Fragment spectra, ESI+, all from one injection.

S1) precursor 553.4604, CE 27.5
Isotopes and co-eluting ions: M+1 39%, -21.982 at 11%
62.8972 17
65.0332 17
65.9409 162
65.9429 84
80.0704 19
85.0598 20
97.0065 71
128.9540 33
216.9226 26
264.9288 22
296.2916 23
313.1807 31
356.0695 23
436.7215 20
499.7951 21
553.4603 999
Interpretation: Composition C35H62NaO3+; not identified further. This ion alone may not settle the call. RT 23.4 min.

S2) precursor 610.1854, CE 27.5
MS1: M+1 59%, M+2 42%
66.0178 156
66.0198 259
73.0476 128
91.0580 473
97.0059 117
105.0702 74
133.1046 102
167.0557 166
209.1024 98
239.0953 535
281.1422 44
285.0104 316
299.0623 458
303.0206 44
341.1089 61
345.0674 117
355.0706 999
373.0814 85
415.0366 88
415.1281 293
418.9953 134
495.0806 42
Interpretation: Likely siloxane background ion. (p = 0.95). RT 23.4 min.

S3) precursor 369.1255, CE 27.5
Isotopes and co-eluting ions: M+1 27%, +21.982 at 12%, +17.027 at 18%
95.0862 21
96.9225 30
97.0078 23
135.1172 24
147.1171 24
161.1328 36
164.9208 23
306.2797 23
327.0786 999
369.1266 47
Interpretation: [M+H]+ of C21H21O4P; best candidate, uncertain: 2-Isopropylphenyl diphenyl phosphate, CC(C)c1ccccc1OP(=O)(Oc1ccccc1)Oc1ccccc1. (p = 0.56). RT 23.4 min.
Ranked candidates for C21H21O4P [M+H]+: 2-Isopropylphenyl diphenyl phosphate, CC(C)c1ccccc1OP(=O)(Oc1ccccc1)Oc1ccccc1, p=56% | diphenyl (4-propan-2-ylphenyl) phosphate, CC(C)c1ccc(OP(=O)(Oc2ccccc2)Oc2ccccc2)cc1, p=16% | other, p=28%
Peak assignments: 327.0786 C18H16O4P+ loss of C3H6 | 369.1266 C21H22O4P+ precursor

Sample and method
Organism or sample type: Homo sapiens
Mass spectrometer: Thermo Q Exactive Orbitrap
Strain: TERT-hWA
Method: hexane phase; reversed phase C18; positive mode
Treatment: adipogenic differentiation cocktail
Extract: hexane phase
Time: day 6
Material: Adipocyte spheroids
Title: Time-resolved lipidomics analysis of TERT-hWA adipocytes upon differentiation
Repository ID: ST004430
